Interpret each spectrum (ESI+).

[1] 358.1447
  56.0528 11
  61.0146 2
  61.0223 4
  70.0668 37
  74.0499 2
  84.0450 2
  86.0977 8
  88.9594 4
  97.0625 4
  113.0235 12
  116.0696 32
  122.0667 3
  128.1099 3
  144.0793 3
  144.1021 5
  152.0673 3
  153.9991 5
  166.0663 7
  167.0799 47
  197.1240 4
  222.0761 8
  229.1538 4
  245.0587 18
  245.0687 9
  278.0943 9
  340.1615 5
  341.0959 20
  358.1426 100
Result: Small ions: 116.0696 C5H10NO2+, 113.0235 C5H5O3+, 84.0450 C4H6NO+. No formula scored well. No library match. Eluted at 7.3 min.

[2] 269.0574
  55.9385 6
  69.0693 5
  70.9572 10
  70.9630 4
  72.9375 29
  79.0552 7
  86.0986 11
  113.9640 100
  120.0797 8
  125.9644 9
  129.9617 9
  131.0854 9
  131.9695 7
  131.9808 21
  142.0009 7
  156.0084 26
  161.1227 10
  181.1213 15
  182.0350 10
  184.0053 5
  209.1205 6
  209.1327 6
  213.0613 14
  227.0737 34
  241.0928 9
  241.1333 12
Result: Small ions: 131.0854 C10H11+, 79.0552 C6H7+. No formula scored well. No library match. Eluted at 7.3 min.

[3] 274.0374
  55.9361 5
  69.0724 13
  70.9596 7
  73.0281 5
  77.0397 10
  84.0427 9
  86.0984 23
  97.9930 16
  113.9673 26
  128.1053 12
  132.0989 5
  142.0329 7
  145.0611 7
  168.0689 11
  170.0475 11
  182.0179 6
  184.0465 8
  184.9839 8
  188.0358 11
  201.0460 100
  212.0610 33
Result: Small ions: 77.0397 C6H5+, 73.0281 C3H5O2+. No formula scored well. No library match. Eluted at 7.3 min.

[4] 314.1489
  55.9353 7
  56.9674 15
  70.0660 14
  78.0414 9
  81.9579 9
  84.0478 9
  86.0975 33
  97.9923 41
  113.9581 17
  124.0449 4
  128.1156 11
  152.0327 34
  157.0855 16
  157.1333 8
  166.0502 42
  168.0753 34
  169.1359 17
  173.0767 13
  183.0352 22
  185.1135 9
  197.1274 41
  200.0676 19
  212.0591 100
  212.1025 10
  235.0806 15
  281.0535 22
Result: Small ions: 86.0975 C5H12N+, 70.0660 C4H8N+. No formula scored well. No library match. Eluted at 7.3 min.

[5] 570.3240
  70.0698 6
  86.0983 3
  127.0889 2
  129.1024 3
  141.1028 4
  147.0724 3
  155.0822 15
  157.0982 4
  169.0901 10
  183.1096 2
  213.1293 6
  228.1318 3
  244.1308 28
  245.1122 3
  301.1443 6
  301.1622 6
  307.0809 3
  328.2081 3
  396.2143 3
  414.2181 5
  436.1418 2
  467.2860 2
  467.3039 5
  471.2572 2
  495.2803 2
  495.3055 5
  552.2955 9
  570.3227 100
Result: Tentative composition C29H48NO10+. This spectrum alone may not be enough to confirm it. Eluted at 7.3 min.

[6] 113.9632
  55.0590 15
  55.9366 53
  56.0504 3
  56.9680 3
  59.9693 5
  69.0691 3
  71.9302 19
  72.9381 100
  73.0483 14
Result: Likely inorganic or metal-containing ion. Eluted at 7.3 min.

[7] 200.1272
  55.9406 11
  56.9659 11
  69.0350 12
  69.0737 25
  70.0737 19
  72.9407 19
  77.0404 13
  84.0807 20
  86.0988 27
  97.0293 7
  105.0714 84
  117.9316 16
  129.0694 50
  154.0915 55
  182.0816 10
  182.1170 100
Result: Precursor loses H2O to 182.1170. Small ions: 97.0293 C5H5O2+, 84.0807 C5H10N+. No formula scored well. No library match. Eluted at 7.3 min.

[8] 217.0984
  69.0726 4
  77.0395 4
  84.0510 3
  89.0370 8
  91.0535 12 (C7H7+)
  115.0557 57
  140.0487 14 (C10H6N+ (loss of C2H7NO2))
  140.0574 7
  142.0642 55 (C10H8N+ (loss of C2H5NO2))
  153.0706 16
  155.0711 14
  170.0596 100 (C11H8NO+ (loss of CH5NO))
  188.0687 32
  199.0951 13
  217.1012 11
Result: Ion C12H13N2O2+, likely [M+H]+ of C12H12N2O2; structure open. Eluted at 7.3 min.
Candidates for C12H12N2O2 [M+H]+, with the chance of each: 0.10 2,3,4,5-tetrahydro-1H-pyrido[4,3-b]indole-6-carboxylic acid, O=C(O)c1cccc2c3c([nH]c12)CCNC3 | 0.90 none of these

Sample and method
Source given for the study: vinegar
MS platform: Agilent 5977B,  TripleTOF5600
Material: commercial vinegar
Dataset: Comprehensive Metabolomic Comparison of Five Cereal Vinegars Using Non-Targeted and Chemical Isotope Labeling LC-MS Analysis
